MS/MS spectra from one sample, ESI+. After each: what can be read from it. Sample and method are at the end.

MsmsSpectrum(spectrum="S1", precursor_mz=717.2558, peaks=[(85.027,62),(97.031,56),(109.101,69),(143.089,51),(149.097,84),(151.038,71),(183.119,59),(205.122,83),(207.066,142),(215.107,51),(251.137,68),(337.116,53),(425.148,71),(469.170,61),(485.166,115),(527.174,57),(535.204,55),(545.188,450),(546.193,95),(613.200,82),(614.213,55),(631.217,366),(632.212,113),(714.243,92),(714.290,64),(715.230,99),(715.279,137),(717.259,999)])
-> Fragments with one fitting formula: 109.101 C8H13+. Formula: undetermined. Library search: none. Retention time: 3.3 min.

MsmsSpectrum(spectrum="S2", precursor_mz=576.2050, peaks=[(117.036,56),(121.066,117),(121.101,58,"C9H13+"),(137.061,41,"C8H9O2+"),(145.029,150,"C9H5O2+"),(149.056,43),(149.096,46,"C10H13O+"),(151.037,49),(151.075,58,"C9H11O2+"),(167.102,43),(177.054,813,"C10H9O3+"),(178.059,68),(178.091,53),(207.064,52,"C11H11O4+"),(207.139,82,"C13H19O2+"),(225.152,45),(313.122,53,"C22H17O2+"),(328.155,985,"C19H22NO4+"),(329.153,215,"C23H21O2+"),(491.209,45),(559.158,40),(573.188,63),(574.212,41),(576.207,999,"C28H34NO12+ precursor")])
-> Ion C28H34NO12+, likely [M+H]+ of C28H33NO12; structure open. A better scan would help confirm this. Confidence 0.81. Retention time: 3.0 min.

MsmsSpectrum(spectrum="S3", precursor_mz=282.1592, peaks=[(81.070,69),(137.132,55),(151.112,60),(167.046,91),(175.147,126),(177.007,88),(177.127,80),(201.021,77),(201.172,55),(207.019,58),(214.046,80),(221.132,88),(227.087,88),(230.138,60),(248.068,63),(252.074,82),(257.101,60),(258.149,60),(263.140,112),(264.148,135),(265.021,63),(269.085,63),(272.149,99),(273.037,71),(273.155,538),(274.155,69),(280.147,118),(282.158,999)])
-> Mass differences fit H2O to 264.148. Fragments with one fitting formula: 137.132 C10H17+, 81.070 C6H9+. Formula: undetermined. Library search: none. Retention time: 3.3 min.

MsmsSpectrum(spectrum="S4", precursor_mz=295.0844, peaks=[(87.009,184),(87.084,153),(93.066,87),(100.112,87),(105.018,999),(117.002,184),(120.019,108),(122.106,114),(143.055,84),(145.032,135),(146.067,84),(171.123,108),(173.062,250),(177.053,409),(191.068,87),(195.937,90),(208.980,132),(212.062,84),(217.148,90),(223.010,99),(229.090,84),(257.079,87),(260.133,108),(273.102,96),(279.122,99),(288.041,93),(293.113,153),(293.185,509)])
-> Fragments with one fitting formula: 105.018 C3H5O4+, 87.009 C3H3O3+. Formula: undetermined. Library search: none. Retention time: 1.8 min.

MsmsSpectrum(spectrum="S5", precursor_mz=487.1826, peaks=[(85.028,160,"C4H5O2+"),(105.017,367,"C3H5O4+"),(127.039,190,"C6H7O3+"),(133.099,133),(145.030,157),(159.121,166),(161.092,147),(177.054,329,"C10H9O3+"),(179.112,198),(197.115,166,"C11H17O3+"),(203.080,125),(221.115,768,"C13H17O3+"),(223.134,215,"C13H19O3+"),(227.087,130,"C18H11+"),(229.088,125),(231.052,130),(239.128,999,"C13H19O4+"),(240.134,312),(259.095,206,"C15H15O4+"),(263.056,125,"C13H11O6+"),(307.063,125,"C11H15O10+ (C11H16O2 lost)"),(323.078,185,"C15H15O8+ (C7H16O4 lost)"),(324.076,141),(396.046,119),(484.956,128),(485.148,138),(485.224,133),(487.183,233,"C22H31O12+ precursor")])
-> Best ion formula, uncertain: C22H31O12+. Confidence 0.59. Retention time: 1.8 min.

MsmsSpectrum(spectrum="S6", precursor_mz=681.2008, peaks=[(147.046,55),(207.065,50,"C11H11O4+"),(299.058,64),(314.077,44),(317.065,160,"C16H13O7+"),(342.074,153),(345.069,70),(360.085,114),(375.107,999,"C19H19O8+"),(376.113,259),(377.110,77),(681.205,381,"C31H37O17+ precursor")])
-> Ion C31H37O17+, likely [M+H]+ of C31H36O17; structure open. Confidence 0.76. Retention time: 3.4 min.

MsmsSpectrum(spectrum="S7", precursor_mz=452.1184, peaks=[(112.075,328,"C6H10NO+"),(136.040,194,"C7H6NO2+"),(140.071,341,"C7H10NO2+"),(152.102,160),(154.050,934,"C7H8NO3+"),(155.051,129),(158.084,155),(158.994,118),(165.092,105,"C10H13O2+"),(177.057,535),(206.045,194,"C10H8NO4+"),(217.153,118),(235.169,205),(260.122,186),(274.069,126,"C14H12NO5+ (C6H10O6 lost)"),(280.079,440),(298.094,231,"C13H16NO7+ (C7H6O4 lost)"),(301.027,110),(328.085,110),(360.091,105,"C14H18NO10+ (C6H4O lost)"),(404.120,121),(409.074,184,"C18H17O11+ (C2H5N lost)"),(426.078,107),(433.153,131),(433.196,115),(449.203,150),(450.197,301),(452.115,999,"C20H22NO11+ precursor")])
-> Ion C20H22NO11+, likely [M+H]+ of C20H21NO11; structure open. A better scan would help confirm this. Confidence 0.79. Retention time: 1.5 min.

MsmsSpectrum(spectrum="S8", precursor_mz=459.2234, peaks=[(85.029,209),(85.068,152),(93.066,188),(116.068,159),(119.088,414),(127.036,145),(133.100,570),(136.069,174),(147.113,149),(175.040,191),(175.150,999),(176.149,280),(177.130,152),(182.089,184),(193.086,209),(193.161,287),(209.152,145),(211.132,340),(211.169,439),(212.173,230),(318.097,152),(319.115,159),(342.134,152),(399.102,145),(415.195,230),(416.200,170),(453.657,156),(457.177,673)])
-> Best ion formula, uncertain: C22H35O10+. Retention time: 2.1 min.

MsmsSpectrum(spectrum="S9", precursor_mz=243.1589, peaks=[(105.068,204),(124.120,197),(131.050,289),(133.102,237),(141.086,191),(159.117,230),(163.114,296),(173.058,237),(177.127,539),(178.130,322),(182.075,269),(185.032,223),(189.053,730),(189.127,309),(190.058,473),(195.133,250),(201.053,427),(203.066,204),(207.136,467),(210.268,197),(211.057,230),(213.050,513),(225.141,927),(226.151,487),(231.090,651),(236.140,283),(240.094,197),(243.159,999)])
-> Mass differences fit 2 H2O to 207.136, 3 H2O to 189.127. Formula: undetermined. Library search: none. Retention time: 1.4 min.

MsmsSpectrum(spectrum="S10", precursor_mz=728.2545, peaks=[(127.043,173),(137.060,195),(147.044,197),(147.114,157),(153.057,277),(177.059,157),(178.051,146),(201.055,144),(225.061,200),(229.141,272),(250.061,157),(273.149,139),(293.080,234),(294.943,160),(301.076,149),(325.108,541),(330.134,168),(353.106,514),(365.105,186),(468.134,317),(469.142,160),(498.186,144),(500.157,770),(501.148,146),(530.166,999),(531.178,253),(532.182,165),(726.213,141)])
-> Formula candidates: C36H42NO15+ (score 0.14, explains 96%). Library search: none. Retention time: 3.2 min.

MsmsSpectrum(spectrum="S11", precursor_mz=733.3132, peaks=[(101.059,107,"C5H9O2+"),(102.064,46),(119.071,197,"C5H11O3+"),(127.036,73),(145.048,334),(146.052,51),(177.054,160,"C10H9O3+"),(187.061,106,"C8H11O5+"),(225.073,50),(227.094,52),(245.102,678,"C11H17O6+"),(246.108,111),(263.113,999,"C11H19O7+"),(264.120,75),(265.120,47),(290.037,44),(303.106,57,"C13H19O8+"),(345.125,49,"C26H17O+"),(346.119,71),(349.145,52,"C22H21O4+"),(364.277,60),(367.161,622,"C15H27O10+"),(368.128,52),(368.162,73),(369.161,82,"C29H21+"),(389.143,155,"C17H25O10+"),(390.149,56),(413.175,85)])
-> Ion C30H53O20+, likely [2M+H]+ of C15H26O10; structure open. This ion alone may not settle the call. Confidence 0.74. Retention time: 1.7 min.

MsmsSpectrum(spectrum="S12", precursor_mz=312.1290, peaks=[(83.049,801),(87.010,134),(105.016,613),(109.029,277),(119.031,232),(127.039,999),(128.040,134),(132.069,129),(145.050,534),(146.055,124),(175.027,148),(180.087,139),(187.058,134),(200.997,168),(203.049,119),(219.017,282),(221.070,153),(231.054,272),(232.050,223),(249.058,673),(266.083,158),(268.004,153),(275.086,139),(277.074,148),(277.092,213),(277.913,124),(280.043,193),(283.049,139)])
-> Best ion formula, uncertain: C11H22NO9+. Some main peaks are unassigned, so the spectrum may be mixed. Retention time: 1.1 min.

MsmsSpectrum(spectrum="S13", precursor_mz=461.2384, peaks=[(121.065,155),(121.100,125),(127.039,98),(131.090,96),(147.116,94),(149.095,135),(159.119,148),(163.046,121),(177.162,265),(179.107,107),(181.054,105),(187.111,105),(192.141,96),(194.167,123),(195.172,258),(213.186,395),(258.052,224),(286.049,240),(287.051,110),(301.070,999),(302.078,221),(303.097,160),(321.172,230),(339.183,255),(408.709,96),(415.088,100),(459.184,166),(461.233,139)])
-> Formula: undetermined. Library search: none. Retention time: 3.0 min.

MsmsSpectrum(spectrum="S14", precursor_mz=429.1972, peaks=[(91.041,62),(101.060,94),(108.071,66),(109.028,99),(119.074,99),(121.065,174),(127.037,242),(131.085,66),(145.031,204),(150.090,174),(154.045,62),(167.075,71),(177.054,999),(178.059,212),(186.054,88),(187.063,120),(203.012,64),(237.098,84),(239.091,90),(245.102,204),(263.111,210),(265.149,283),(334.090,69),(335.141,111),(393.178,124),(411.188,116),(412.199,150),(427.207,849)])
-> Mass differences fit H2O to 411.188, 2 H2O to 393.178. Fragments with one fitting formula: 131.085 C10H11+. Formula: undetermined. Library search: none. Retention time: 1.2 min.

MsmsSpectrum(spectrum="S15", precursor_mz=473.2145, peaks=[(95.052,101),(105.069,89,"C8H9+"),(121.068,77),(128.064,89),(134.058,116),(134.107,88),(161.058,273,"C10H9O2+"),(165.131,85),(179.087,75),(189.128,164,"C13H17O+"),(207.145,93),(221.100,80,"C9H17O6+"),(245.117,99,"C15H17O3+"),(261.130,132),(269.085,96),(311.171,72),(351.193,72,"C23H27O3+ (C3H6O5 lost)"),(367.187,95,"C23H27O4+ (C3H6O4 lost)"),(369.207,141,"C23H29O4+ (C3H4O4 lost)"),(395.184,97,"C24H27O5+ (C2H6O3 lost)"),(411.221,75),(413.200,237),(427.211,310,"C25H31O6+ (CH2O2 lost)"),(428.215,116),(437.195,81,"C26H29O6+ (2 H2O lost)"),(455.204,89,"C26H31O7+ (H2O lost)"),(470.172,87),(473.218,999,"C26H33O8+ precursor")])
-> Ion C26H33O8+, likely [M+H]+ of C26H32O8; structure open. A better scan would help confirm this. Confidence 0.75. Retention time: 3.0 min.
Chance of each structure for C26H32O8 [M+H]+: berkeleyacetal A, COC(=O)C12C(=O)C(C)OC3OC(=O)C(C)(CC4C(C)=C5CC(=O)OC(C)(C)C5=CCC41C)C32 (0.11) | CC1(C)OC2CC(=O)OCC23C1CC(O)C1(C)C3CCC2(C)C(c3ccoc3)OC(=O)C3OC321 (0.08) | Chrysogenolide H, COC(=O)C1(C)OC2OC(=O)C3C2C(C)(CC2C(C)=C4CC(=O)OC(C)(C)C4=CCC23C)C1=O (0.06) | something else (0.75)

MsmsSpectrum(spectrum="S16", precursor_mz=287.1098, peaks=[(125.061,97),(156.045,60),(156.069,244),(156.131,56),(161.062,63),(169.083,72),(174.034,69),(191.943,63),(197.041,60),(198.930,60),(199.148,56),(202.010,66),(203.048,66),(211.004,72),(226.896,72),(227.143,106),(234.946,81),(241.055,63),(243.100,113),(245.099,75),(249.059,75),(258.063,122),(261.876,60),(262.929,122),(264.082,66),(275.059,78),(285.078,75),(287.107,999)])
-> Mass differences fit C2H2O to 245.099. Fragments with one fitting formula: 125.061 C7H9O2+. Formula: undetermined. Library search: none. Retention time: 0.9 min.

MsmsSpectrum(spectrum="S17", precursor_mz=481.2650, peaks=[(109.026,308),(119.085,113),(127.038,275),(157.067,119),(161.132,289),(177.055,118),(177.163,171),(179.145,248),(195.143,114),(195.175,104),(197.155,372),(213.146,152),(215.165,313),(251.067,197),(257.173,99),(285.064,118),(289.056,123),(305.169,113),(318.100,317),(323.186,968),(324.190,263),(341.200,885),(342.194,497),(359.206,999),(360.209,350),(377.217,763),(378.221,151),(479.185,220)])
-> Fragments with one fitting formula: 161.132 C12H17+, 119.085 C9H11+. Formula: undetermined. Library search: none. Retention time: 3.2 min.

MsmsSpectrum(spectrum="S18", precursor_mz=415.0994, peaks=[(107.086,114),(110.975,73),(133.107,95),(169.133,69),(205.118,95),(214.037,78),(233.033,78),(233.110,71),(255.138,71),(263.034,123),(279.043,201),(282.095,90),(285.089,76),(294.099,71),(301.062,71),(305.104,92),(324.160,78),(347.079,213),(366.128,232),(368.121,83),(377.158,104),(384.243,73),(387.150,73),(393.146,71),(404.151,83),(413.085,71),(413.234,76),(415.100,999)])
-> Fragments with one fitting formula: 107.086 C8H11+. Formula candidates: C20H20ClN4O2S+ (score 0.15, explains 64%). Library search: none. Retention time: 3.2 min.

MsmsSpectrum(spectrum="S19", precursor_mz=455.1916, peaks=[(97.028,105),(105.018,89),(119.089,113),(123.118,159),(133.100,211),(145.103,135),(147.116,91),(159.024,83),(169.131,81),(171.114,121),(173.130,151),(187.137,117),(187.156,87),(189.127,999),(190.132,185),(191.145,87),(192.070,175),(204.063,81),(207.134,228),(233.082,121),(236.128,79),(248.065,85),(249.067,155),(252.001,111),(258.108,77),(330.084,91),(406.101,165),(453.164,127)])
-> Best ion formula, uncertain: C22H31O10+. A better scan would help confirm this. Retention time: 2.2 min.

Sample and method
Organism: Citrus sinensis
Mass spectrometer: maXis 4G
Preparation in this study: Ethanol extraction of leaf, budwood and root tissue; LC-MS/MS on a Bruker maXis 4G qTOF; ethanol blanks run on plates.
Sample: material: Budwood; setting: orchard grove; disease rating: 3; strain: Valencia scion; extract: ethanol; genotype: rootstock Swingle
Dataset: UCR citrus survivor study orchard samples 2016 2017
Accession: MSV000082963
